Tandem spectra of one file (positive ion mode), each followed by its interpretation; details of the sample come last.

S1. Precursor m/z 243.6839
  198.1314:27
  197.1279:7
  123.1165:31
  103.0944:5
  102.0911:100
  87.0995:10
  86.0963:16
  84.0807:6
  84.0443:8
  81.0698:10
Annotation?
No formula scored well. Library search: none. Eluted at 1.3 min.

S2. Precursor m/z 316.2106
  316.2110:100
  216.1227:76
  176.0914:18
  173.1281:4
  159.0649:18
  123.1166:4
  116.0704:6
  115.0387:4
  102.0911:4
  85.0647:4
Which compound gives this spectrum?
[M+H]+ of C16H29NO5; best candidate, uncertain: COC(=O)CCC(=O)OCCN1C(C)(C)CC(O)CC1(C)C. Eluted at 1.3 min.
Structure candidates for C16H29NO5 [M+H]+, most likely first: COC(=O)CCC(=O)OCCN1C(C)(C)CC(O)CC1(C)C 0.65 | C=C(CC(=O)OC)OOCCN1C(C)(C)CC(O)CC1(C)C 0.06 | COC(=O)CCC(=O)OCCN1C(C)(C)CCC(O)C1(C)C 0.03 | none of these 0.26
Peak assignments: m/z 85.0647 C5H9O+ | m/z 102.0911 C5H12NO+ | m/z 115.0387 C5H7O3+ | m/z 116.0704 C5H10NO2+ | m/z 123.1166 C9H15+ | m/z 159.0649 C7H11O4+ | m/z 176.0914 C7H14NO4+ | m/z 216.1227 C10H18NO4+ | m/z 316.2110 precursor

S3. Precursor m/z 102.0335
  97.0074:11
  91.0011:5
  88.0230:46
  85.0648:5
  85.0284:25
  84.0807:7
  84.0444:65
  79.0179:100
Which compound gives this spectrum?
No formula scored well. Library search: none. Eluted at 1.4 min.

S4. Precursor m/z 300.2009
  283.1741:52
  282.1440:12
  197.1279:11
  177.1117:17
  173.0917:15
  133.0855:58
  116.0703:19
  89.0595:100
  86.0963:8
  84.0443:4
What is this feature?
Likely Hexaethylene glycol, OCCOCCOCCOCCOCCOCCO (C12H26O7, [M+NH4]+). Eluted at 1.5 min.
Structure candidates for C12H26O7 [M+NH4]+, most likely first: Hexaethylene glycol, OCCOCCOCCOCCOCCOCCO 0.86 | none of these 0.14
Peak assignments: m/z 89.0595 C4H9O2+ | m/z 133.0855 C6H13O3+ | m/z 283.1741 C12H27O7+ loss of NH3

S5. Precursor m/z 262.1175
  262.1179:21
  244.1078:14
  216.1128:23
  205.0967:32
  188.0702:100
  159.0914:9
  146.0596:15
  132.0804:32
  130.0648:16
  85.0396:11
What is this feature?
Tentatively Glycyl-tryptophan, NCC(=O)NC(Cc1c[nH]c2ccccc12)C(=O)O or a related isomer (C13H15N3O3, [M+H]+). Class: Carboxylic acids and derivatives. Eluted at 1.5 min.
Structure candidates for C13H15N3O3 [M+H]+, most likely first: Glycyl-tryptophan, NCC(=O)NC(Cc1c[nH]c2ccccc12)C(=O)O 0.68 | none of these 0.32
Peak assignments: m/z 85.0396 C3H5N2O+ | m/z 130.0648 C9H8N+ | m/z 132.0804 C9H10N+ | m/z 146.0596 C9H8NO+ | m/z 159.0914 C10H11N2+ | m/z 188.0702 C11H10NO2+ loss of C2H6N2O | m/z 205.0967 C11H13N2O2+ loss of C2H3NO | m/z 216.1128 C12H14N3O+ loss of CH2O2 | m/z 244.1078 C13H14N3O2+ loss of H2O | m/z 262.1179 precursor

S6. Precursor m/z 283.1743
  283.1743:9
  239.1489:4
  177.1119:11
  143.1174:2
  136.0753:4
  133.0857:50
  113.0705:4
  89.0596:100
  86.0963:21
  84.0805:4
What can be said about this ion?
Small ions: 133.0857 C6H13O3+, 89.0596 C4H9O2+, 86.0963 C5H12N+. No formula scored well. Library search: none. Eluted at 1.5 min.

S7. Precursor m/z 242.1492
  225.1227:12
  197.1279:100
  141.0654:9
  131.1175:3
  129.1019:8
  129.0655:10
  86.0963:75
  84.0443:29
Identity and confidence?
Tentatively CC(C)CC1NC(=O)C(CCC(N)=O)NC1=O or a related isomer (C11H19N3O3, [M+H]+). Class: Carboxylic acids and derivatives. Eluted at 1.5 min.
Structure candidates for C11H19N3O3 [M+H]+, most likely first: CC(C)CC1NC(=O)C(CCC(N)=O)NC1=O 0.63 | 3-(5-butan-2-yl-3,6-dioxopiperazin-2-yl)propanamide, CCC(C)C1NC(=O)C(CCC(N)=O)NC1=O (in silico) 0.03 | none of these 0.34
Peak assignments: m/z 84.0443 C4H6NO+ | m/z 86.0963 C5H12N+ | m/z 129.0655 C5H9N2O2+ | m/z 129.1019 C6H13N2O+ | m/z 141.0654 C6H9N2O2+ | m/z 197.1279 C10H17N2O2+ loss of CH3NO | m/z 225.1227 C11H17N2O3+ loss of NH3

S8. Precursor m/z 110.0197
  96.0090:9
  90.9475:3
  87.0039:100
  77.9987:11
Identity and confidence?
Likely magnesium adduct ion: MgC2H4N3O+. This scan alone may not settle the call. Eluted at 1.5 min.

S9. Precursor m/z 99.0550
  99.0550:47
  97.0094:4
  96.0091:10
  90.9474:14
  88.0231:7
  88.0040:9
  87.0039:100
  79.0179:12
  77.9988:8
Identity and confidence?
The ion is C4H7N2O+. This scan alone may not settle the call. Much of the strong signal is not assigned to this ion. Eluted at 1.6 min.

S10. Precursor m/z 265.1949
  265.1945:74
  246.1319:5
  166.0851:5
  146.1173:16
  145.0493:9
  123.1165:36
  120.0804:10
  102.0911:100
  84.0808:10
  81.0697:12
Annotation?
Small ions: 146.1173 C7H16NO2+, 102.0911 C5H12NO+, 81.0697 C6H9+. No formula scored well. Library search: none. Eluted at 1.7 min.

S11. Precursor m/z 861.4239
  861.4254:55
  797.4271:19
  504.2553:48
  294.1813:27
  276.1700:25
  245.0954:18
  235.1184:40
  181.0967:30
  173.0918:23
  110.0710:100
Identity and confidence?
Likely formula C39H60N10O10S ([M+H]+, ion C39H61N10O10S+). Eluted at 1.7 min.
Peak assignments: m/z 110.0710 C5H8N3+ | m/z 173.0918 C7H13N2O3+ | m/z 797.4271 C38H57N10O9+ loss of CH4OS | m/z 861.4254 precursor

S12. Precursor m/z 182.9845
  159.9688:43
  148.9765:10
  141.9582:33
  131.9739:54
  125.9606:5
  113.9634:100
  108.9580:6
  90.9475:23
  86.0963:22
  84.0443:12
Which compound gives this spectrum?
Likely iron adduct ion: FeC5H7N2O2+. Eluted at 1.7 min.

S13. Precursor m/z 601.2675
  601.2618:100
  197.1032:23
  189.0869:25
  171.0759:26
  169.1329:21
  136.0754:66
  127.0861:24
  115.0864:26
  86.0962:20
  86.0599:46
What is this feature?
Formula candidates: C26H41N4O12+ (score 0.50, explains 100%); C30H41N4O7S+ (score 0.08, explains 96%). If C26H41N4O12+: fragment formulas: 197.1032 C8H13N4O2+, 189.0869 C7H13N2O4+, 171.0759 C7H11N2O3+, 169.1329 C9H17N2O+, 136.0754 C8H10NO+, 127.0861 C6H11N2O+, 115.0864 C5H11N2O+, 86.0962 C5H12N+, 86.0599 C4H8NO+. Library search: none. Eluted at 1.7 min.

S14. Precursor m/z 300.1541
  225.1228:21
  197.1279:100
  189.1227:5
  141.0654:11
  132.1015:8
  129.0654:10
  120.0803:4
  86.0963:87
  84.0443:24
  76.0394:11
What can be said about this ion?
Likely formula C13H21N3O5 ([M+H]+, ion C13H22N3O5+). Eluted at 1.7 min.
Peak assignments: m/z 76.0394 C2H6NO2+ | m/z 84.0443 C4H6NO+ | m/z 86.0963 C5H12N+ | m/z 120.0803 C8H10N+ | m/z 129.0654 C5H9N2O2+ | m/z 132.1015 C6H14NO2+ | m/z 141.0654 C6H9N2O2+ | m/z 189.1227 C8H17N2O3+ | m/z 197.1279 C10H17N2O2+ | m/z 225.1228 C11H17N2O3+ loss of C2H5NO2

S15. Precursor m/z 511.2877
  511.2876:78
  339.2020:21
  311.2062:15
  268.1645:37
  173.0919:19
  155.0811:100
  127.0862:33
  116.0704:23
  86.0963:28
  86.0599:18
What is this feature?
Small ions: 173.0919 C7H13N2O3+, 155.0811 C7H11N2O2+, 127.0862 C6H11N2O+, 116.0704 C5H10NO2+, 86.0963 C5H12N+, 86.0599 C4H8NO+. No formula scored well. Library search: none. Eluted at 1.8 min.

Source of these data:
Source: Homo sapiens
MS platform: Q Exactive
Study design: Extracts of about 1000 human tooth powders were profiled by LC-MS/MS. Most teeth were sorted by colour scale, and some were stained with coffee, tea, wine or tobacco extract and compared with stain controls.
Material: tooth powder
Clinical group: no disease reported
Extract: methanol-water (1:1)
Method: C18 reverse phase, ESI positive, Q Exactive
Title: phase2 1000 teeth
Tags: Teeth, Stains
Accession: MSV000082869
